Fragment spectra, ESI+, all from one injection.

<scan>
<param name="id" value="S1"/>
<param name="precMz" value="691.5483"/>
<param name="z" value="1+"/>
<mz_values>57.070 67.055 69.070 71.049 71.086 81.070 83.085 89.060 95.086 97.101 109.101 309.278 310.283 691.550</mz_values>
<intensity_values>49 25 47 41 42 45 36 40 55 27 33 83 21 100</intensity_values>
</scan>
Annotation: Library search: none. Candidate ion formulas, none certain: C42H75O7+ (93% of fragment height); C40H76NaO7+ (96% of fragment height). By mass alone: 109.101 C8H13+, 97.101 C7H13+, 95.086 C7H11+, 89.060 C4H9O2+, 83.085 C6H11+, 81.070 C6H9+, 71.086 C5H11+, 71.049 C4H7O+, 69.070 C5H9+, 67.055 C5H7+, 57.070 C4H9+. Commonly read as 89.060 (polyethylene glycol unit), though other structures fit. RT 10.8 min.

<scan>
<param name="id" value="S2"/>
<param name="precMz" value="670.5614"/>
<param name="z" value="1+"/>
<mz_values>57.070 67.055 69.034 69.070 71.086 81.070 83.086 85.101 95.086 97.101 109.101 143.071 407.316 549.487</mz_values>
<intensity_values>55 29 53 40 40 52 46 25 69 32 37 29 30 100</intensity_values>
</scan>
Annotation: Ion formula probably C39H76NO7+. RT 10.9 min.
Fragment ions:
57.070 = C4H9+
67.055 = C5H7+
69.034 = C4H5O+
69.070 = C5H9+
71.086 = C5H11+
81.070 = C6H9+
83.086 = C6H11+
85.101 = C6H13+
95.086 = C7H11+
97.101 = C7H13+
109.101 = C8H13+
143.071 = C7H11O3+
549.487 = C35H65O4+

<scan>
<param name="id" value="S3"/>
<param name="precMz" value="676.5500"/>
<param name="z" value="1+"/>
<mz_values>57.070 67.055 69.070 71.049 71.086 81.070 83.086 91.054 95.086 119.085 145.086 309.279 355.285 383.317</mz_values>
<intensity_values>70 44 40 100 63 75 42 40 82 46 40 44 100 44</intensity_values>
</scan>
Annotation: C41H74NO6+; most likely C41H70O6 as [M+NH4]+. No structure assigned. Class: Glycerolipids. Confidence 0.96. RT 11.0 min.
Fragment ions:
57.070 = C4H9+
67.055 = C5H7+
69.070 = C5H9+
71.049 = C4H7O+
71.086 = C5H11+
81.070 = C6H9+
83.086 = C6H11+
91.054 = C7H7+
95.086 = C7H11+
119.085 = C9H11+
145.086 = C7H13O3+
309.279 = C20H37O2+
355.285 = C21H39O4+
383.317 = C23H43O4+

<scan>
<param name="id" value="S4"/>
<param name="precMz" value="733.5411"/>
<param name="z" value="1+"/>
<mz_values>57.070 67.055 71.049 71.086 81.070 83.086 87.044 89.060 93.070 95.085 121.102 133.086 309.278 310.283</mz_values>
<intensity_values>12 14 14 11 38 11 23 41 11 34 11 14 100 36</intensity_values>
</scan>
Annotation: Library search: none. No confident formula. By mass alone: 133.086 C6H13O3+, 121.102 C9H13+, 95.085 C7H11+, 93.070 C7H9+, 89.060 C4H9O2+, 87.044 C4H7O2+, 83.086 C6H11+, 81.070 C6H9+, 71.086 C5H11+, 71.049 C4H7O+, 67.055 C5H7+, 57.070 C4H9+. Commonly read as 89.060 (polyethylene glycol unit), though other structures fit. RT 11.0 min.

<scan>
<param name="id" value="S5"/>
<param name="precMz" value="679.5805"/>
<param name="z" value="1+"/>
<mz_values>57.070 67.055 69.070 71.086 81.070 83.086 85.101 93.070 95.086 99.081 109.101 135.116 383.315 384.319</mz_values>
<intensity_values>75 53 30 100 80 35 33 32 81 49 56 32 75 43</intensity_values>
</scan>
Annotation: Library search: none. No confident formula. By mass alone: 135.116 C10H15+, 109.101 C8H13+, 99.081 C6H11O+, 95.086 C7H11+, 93.070 C7H9+, 85.101 C6H13+, 83.086 C6H11+, 81.070 C6H9+, 71.086 C5H11+, 69.070 C5H9+, 67.055 C5H7+, 57.070 C4H9+. RT 11.2 min.

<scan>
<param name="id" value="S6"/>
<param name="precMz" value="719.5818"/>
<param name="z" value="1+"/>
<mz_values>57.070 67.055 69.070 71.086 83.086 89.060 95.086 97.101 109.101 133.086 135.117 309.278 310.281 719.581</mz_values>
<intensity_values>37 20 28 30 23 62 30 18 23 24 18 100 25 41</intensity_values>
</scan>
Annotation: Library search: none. No confident formula. By mass alone: 135.117 C10H15+, 133.086 C6H13O3+, 109.101 C8H13+, 97.101 C7H13+, 95.086 C7H11+, 89.060 C4H9O2+, 83.086 C6H11+, 71.086 C5H11+, 69.070 C5H9+, 67.055 C5H7+, 57.070 C4H9+. Commonly read as 133.086 (polyethylene glycol unit), 89.060 (polyethylene glycol unit), though other structures fit. RT 11.4 min.

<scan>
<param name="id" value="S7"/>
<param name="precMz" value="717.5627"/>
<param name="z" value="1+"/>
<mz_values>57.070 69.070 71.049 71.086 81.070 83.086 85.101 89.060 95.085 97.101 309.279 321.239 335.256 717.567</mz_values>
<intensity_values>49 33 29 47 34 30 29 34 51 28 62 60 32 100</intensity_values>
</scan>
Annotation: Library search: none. No confident formula. By mass alone: 97.101 C7H13+, 95.085 C7H11+, 89.060 C4H9O2+, 85.101 C6H13+, 83.086 C6H11+, 81.070 C6H9+, 71.086 C5H11+, 71.049 C4H7O+, 69.070 C5H9+, 57.070 C4H9+. Commonly read as 89.060 (polyethylene glycol unit), though other structures fit. RT 11.4 min.

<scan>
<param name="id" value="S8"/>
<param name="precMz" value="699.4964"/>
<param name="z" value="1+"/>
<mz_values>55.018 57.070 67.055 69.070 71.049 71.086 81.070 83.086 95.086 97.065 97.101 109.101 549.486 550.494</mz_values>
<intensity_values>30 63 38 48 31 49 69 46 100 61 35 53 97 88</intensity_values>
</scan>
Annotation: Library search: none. Candidate ion formulas, none certain: C39H72O8P+ (96% of fragment height). Top candidate: [M+H]+ of C39H71O8P. Under C39H72O8P+: fragments: 549.486 C35H65O4+, 109.101 C8H13+, 97.101 C7H13+, 97.065 C6H9O+, 95.086 C7H11+, 83.086 C6H11+, 81.070 C6H9+, 71.086 C5H11+, 71.049 C4H7O+, 69.070 C5H9+, 67.055 C5H7+, 57.070 C4H9+, 55.018 C3H3O+. RT 11.4 min.

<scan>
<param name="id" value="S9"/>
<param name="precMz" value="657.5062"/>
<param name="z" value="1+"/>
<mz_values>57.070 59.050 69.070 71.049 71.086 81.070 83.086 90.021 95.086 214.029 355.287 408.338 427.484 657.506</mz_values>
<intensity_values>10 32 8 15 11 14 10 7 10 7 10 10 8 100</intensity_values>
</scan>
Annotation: Ion formula probably C39H70NaO6+. RT 11.6 min.
Fragment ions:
57.070 = C4H9+
59.050 = C3H7O+
69.070 = C5H9+
71.049 = C4H7O+
71.086 = C5H11+
81.070 = C6H9+
83.086 = C6H11+
95.086 = C7H11+
657.506 = C39H70NaO6+ precursor

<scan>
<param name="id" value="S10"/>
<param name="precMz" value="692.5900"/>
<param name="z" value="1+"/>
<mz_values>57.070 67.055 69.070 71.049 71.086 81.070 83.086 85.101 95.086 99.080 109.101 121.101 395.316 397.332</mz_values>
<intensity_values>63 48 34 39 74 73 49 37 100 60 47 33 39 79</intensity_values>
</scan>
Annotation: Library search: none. No confident formula. By mass alone: 121.101 C9H13+, 109.101 C8H13+, 99.080 C6H11O+, 95.086 C7H11+, 85.101 C6H13+, 83.086 C6H11+, 81.070 C6H9+, 71.086 C5H11+, 71.049 C4H7O+, 69.070 C5H9+, 67.055 C5H7+, 57.070 C4H9+. RT 11.6 min.

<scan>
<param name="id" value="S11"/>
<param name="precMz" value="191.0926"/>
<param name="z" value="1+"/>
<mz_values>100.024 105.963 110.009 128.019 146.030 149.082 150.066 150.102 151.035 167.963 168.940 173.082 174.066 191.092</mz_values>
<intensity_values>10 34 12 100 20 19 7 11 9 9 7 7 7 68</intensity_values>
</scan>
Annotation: Ion formula probably C9H11N4O+. The call may need more than this one scan. Some main peaks are unassigned, so the spectrum may be mixed. RT 11.9 min.

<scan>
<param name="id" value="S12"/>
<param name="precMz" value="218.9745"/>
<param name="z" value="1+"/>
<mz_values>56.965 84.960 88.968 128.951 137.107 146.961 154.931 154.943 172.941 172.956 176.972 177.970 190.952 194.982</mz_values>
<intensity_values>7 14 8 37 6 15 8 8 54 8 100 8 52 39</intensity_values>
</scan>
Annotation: Reads as inorganic or metal-containing ion. Confidence 0.80. RT 12.3 min.

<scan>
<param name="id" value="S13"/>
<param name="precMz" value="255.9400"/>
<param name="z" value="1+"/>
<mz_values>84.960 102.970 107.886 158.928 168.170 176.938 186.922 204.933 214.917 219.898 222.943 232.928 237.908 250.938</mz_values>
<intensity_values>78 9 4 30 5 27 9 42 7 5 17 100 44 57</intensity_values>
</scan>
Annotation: Reads as inorganic or metal-containing ion. Confidence 0.80. RT 12.4 min.

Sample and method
Source given for the study: food fermentation metagenome
Instrument: Q Exactive
Preparation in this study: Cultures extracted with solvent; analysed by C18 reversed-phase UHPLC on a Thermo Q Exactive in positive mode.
Sample: method: C18 RP-UHPLC positive, Q Exactive; treatment: monoculture
Title: cheese cultures - Jan 2018
